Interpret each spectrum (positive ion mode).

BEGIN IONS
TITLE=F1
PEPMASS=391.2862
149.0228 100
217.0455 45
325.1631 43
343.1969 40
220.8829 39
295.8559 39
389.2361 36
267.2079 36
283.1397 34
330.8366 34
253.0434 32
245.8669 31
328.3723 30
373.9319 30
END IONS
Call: Tentative composition C24H39O4+. This scan alone may not settle the call. Much of the strong signal is not assigned to this ion. tR 110 s.

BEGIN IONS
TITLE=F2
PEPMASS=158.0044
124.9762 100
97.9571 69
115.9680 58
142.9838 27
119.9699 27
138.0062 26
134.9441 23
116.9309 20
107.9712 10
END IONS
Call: Reads as inorganic or metal-containing ion. This scan alone may not settle the call. tR 135 s.

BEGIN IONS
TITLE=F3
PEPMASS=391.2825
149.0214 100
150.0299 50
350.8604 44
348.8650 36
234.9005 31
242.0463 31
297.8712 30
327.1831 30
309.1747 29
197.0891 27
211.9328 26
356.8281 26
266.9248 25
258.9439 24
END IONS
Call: Tentative composition C24H39O4+. This scan alone may not settle the call. Much of the strong signal is not assigned to this ion. tR 162 s.

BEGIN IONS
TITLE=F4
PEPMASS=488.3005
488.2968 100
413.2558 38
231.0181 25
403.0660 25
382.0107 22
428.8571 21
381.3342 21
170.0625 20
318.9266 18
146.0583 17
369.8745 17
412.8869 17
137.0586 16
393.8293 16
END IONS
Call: Tentative composition C26H43NNaO6+. Another ion of the same compound would help confirm this. Much of the strong signal is not assigned to this ion. tR 272 s.

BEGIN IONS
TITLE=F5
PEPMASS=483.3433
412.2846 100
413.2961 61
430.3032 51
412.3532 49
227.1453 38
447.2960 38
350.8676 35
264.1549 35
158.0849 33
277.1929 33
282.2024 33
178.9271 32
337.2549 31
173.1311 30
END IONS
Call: [M+NH4]+ of C26H43NO6; a weak lead is glycocholic acid, CC(CCC(=O)NCC(=O)O)C1CCC2C3C(O)CC4CC(O)CCC4(C)C3CC(O)C12C or something close to it. tR 306 s.
Candidates for C26H43NO6 [M+NH4]+, with the chance of each: glycohyocholic acid, CC(CCC(=O)NCC(=O)O)C1CCC2C3C(O)C(O)C4CC(O)CCC4(C)C3CCC12C, p=5% | CC(CCC(=O)NCC(=O)O)C1CCC2C3CC(O)C4CC(O)CCC4(C)C3CC(O)C12C, p=5% | glycocholic acid, CC(CCC(=O)NCC(=O)O)C1CCC2C3C(O)CC4CC(O)CCC4(C)C3CC(O)C12C, p=5% | none of these, p=85%
Assigned peaks: 173.1311 C13H17+ | 227.1453 C16H19O+ | 277.1929 C16H25N2O2+ | 412.2846 C26H38NO3+ | 413.2961 C22H41N2O5+

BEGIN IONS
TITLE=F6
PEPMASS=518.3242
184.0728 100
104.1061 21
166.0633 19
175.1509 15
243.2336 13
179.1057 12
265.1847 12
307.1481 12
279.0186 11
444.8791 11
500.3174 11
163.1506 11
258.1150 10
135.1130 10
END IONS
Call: A weak lead: LPC 18:3, C26H48NO7P, [M+H]+. tR 378 s.
Assigned peaks: 104.1061 C5H14NO+ | 179.1057 C11H15O2+ | 184.0728 C5H15NO4P+ | 243.2336 C15H31O2+ | 258.1150 C15H16NO3+ | 500.3174 C26H47NO6P+

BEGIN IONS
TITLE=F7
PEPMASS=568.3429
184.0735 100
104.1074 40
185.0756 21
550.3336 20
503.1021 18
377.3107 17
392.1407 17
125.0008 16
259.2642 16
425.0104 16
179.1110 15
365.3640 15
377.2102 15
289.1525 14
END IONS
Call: A weak lead: LPC 22:6, C30H50NO7P, [M+H]+. tR 379 s.
Assigned peaks: 104.1074 C5H14NO+ | 125.0008 C2H6O4P+ | 259.2642 C16H35O2+ | 377.2102 C18H34O6P+ | 550.3336 C30H49NO6P+

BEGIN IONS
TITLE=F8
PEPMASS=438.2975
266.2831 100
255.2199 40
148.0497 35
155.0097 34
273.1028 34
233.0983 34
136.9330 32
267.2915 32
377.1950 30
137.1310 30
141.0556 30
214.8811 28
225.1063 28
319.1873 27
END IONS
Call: Tentative composition C21H45NO6P+. This scan alone may not settle the call. tR 398 s.

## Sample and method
Organisms in the study include: Acropora, Porites
MS platform: maXis
Preparation in this study: Tissue discs extracted in 70% methanol/30% water; Bruker maXis qTOF, water-acetonitrile gradient with 0.1% formic acid, 0.5 ml/min, positive mode data-dependent MS/MS.
Run details: extract: 70% methanol; material: coral or algae tissue disc; setting: Flint island; method: maXis qTOF positive mode; transect sample: B
Data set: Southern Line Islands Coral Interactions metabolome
